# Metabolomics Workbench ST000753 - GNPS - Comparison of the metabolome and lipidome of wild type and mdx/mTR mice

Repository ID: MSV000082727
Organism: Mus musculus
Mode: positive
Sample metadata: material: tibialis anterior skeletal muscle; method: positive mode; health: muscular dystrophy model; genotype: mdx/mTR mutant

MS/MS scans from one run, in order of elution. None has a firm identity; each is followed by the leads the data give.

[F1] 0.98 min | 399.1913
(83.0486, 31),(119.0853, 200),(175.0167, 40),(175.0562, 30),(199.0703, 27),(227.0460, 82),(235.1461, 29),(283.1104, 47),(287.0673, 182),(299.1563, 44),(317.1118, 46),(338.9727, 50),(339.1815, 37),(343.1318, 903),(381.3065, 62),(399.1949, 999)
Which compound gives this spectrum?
By mass alone: 119.0853 C9H11+. Ranked ion formulas (unconfirmed): C20H32O6P+ 0.08.

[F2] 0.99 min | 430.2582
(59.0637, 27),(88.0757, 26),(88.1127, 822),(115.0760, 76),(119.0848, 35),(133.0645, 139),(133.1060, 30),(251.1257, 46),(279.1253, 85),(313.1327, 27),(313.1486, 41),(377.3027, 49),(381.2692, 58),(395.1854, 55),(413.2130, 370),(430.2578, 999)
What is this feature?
By mass alone: 115.0760 C6H11O2+, 88.1127 C5H14N+.

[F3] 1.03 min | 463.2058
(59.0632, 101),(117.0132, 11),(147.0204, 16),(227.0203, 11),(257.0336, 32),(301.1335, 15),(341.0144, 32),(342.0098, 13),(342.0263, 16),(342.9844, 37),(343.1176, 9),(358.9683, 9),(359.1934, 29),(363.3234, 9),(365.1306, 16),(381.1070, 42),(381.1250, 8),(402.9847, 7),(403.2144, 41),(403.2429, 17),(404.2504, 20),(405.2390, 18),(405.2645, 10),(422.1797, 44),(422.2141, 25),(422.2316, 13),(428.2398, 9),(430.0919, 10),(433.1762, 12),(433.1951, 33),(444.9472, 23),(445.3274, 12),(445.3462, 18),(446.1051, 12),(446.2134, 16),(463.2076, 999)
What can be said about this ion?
Precursor loses CH2O to 433.1951.

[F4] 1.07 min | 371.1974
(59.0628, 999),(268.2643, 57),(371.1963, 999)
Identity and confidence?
Ion formula C21H27N2O4+; adduct and structure open. Another ion of the same compound would help confirm this.

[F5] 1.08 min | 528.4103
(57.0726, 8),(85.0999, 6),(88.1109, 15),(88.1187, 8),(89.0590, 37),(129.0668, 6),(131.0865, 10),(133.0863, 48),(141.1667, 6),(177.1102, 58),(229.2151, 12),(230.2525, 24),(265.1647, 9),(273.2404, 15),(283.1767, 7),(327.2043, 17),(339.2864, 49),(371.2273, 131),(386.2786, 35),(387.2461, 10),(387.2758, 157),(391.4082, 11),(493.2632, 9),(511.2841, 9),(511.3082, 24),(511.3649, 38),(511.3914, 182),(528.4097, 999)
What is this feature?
Ion formula probably C26H58NO9+. A better scan would help confirm this.

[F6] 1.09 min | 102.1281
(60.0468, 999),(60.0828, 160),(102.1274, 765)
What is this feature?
Ion formula probably C6H16N+.

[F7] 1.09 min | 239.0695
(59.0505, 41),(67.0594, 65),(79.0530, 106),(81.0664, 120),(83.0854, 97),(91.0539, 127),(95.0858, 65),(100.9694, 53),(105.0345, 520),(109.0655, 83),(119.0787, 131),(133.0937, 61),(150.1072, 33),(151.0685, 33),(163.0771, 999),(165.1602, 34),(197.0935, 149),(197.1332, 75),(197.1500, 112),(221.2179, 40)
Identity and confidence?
Ion formula probably C15H11O3+. The call may need more than this one scan.

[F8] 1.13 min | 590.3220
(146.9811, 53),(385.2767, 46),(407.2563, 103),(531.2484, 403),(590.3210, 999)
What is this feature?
A weak lead: LPC 22:6, C30H50NO7P, [M+Na]+. (p = 0.64).
Peak formulas, by exact mass: 590.3210: precursor; 531.2484: C27H41NaO7P+; 385.2767: C28H35N+•; 146.9811: C2H5NaO4P+

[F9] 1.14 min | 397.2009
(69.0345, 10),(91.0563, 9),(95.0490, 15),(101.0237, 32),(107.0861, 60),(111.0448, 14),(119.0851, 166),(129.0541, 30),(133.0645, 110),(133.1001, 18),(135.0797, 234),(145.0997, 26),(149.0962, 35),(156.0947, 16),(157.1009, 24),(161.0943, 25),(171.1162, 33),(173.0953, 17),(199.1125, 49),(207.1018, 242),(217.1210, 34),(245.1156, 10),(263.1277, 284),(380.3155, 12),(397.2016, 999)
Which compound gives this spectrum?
Ion formula probably C24H29O5+. (p = 0.58).
Peak formulas, by exact mass: 397.2016: precursor; 263.1277: C15H19O4+; 207.1018: C12H15O3+; 199.1125: C14H15O+; 173.0953: C12H13O+; 171.1162: C13H15+; 157.1009: C12H13+; 149.0962: C10H13O+; 135.0797: C9H11O+; 133.0645: C9H9O+; 129.0541: C6H9O3+; 119.0851: C9H11+; 111.0448: C6H7O2+; 107.0861: C8H11+; 101.0237: C4H5O3+; 95.0490: C6H7O+
Structure candidates for C24H30O6 [M+H-H2O]+, most likely first: Dimethyldibenzylidene sorbitol, Cc1ccc(C2OC3COC(c4ccc(C)c(C)c4)OC3C(C(O)CO)O2)cc1C: 0.10; Cc1cc(C)cc(C2OC3COC(c4cc(C)cc(C)c4)OC3C(C(O)CO)O2)c1: 0.03; not listed: 0.87

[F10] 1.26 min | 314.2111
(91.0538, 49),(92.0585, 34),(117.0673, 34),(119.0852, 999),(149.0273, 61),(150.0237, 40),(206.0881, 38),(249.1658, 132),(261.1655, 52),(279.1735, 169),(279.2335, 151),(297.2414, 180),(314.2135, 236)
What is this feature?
Precursor loses H2O + NH3 to 279.1735. Ranked ion formulas (unconfirmed): C20H28NO2+ 0.73. If right, neutral C20H27NO2, [M+H]+. Assuming C20H28NO2+: fragments: 279.1735 C20H23O+, 261.1655 C20H21+, 119.0852 C9H11+, 91.0538 C7H7+.

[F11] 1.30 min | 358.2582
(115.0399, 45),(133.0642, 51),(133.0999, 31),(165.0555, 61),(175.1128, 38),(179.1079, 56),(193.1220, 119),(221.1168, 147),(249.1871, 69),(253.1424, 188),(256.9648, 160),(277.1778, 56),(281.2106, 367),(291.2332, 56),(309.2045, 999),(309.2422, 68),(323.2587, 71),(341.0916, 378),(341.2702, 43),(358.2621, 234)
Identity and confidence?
Ion formula probably C19H36NO5+. (p = 0.54).
Peak formulas, by exact mass: 358.2621: precursor; 309.2045: C18H29O4+; 281.2106: C17H29O3+; 193.1220: C12H17O2+; 165.0555: C9H9O3+; 133.0642: C9H9O+; 115.0399: C5H7O3+

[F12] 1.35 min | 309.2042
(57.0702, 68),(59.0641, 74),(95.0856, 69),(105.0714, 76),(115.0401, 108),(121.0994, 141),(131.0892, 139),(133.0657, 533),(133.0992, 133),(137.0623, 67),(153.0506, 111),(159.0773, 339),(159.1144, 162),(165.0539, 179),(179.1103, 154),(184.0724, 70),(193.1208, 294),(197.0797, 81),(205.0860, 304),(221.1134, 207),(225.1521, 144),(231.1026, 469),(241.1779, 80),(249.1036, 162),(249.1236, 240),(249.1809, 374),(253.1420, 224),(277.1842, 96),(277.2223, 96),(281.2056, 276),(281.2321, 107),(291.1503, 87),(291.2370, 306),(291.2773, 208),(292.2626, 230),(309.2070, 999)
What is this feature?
Precursor loses C4H8 to 253.1420. By mass alone: 95.0856 C7H11+, 57.0702 C4H9+.

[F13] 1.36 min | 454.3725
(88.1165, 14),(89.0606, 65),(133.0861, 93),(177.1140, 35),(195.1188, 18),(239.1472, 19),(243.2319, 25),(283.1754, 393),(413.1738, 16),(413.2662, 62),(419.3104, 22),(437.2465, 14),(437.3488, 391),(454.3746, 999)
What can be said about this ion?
[M+NH4]+ of C23H48O7; a weak lead is CCCCCCCCCCCOCCOCCOCCOCCOCCOCCO or something close to it. Likely class: Organooxygen compounds. (p = 0.50).
Peak formulas, by exact mass: 454.3746: precursor; 437.3488: C23H49O7+; 283.1754: C12H27O7+; 243.2319: C15H31O2+; 133.0861: C6H13O3+; 89.0606: C4H9O2+
Structure candidates for C23H48O7 [M+NH4]+, most likely first: CCCCCCCCCCCOCCOCCOCCOCCOCCOCCO: 0.39; CCCCCCCCCC(C)OCCOCCOCCOCCOCCOCCO (in silico): 0.03; not listed: 0.58

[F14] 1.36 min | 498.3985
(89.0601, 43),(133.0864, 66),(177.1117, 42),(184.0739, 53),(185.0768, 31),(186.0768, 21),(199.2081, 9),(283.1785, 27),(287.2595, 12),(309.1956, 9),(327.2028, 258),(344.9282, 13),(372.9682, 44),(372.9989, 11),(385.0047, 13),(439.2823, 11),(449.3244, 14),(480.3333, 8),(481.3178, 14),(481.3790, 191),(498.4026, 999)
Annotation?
By mass alone: 133.0864 C6H13O3+, 89.0601 C4H9O2+. Often a marker: 133.0864 (polyethylene glycol unit), 89.0601 (polyethylene glycol unit); isomers are possible.

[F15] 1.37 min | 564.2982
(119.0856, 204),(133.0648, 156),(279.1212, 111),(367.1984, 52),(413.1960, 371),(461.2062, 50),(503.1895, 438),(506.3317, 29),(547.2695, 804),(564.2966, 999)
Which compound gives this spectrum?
Ion C33H42NO7+, likely [M+NH4]+ of C33H38O7; structure open. (p = 0.74).
Peak formulas, by exact mass: 564.2966: precursor; 547.2695: C33H39O7+; 413.1960: C24H29O6+; 133.0648: C9H9O+; 119.0856: C9H11+

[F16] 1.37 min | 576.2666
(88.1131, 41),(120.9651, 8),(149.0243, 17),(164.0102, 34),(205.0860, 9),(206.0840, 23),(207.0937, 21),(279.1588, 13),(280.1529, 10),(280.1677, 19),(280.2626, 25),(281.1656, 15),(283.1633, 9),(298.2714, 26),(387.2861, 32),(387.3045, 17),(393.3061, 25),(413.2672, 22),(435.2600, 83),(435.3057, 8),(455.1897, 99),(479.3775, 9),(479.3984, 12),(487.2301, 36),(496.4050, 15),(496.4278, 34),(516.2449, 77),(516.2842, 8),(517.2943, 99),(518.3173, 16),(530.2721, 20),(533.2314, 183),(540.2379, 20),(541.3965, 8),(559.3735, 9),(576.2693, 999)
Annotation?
Precursor loses C2H4O2 to 516.2449. By mass alone: 88.1131 C5H14N+.
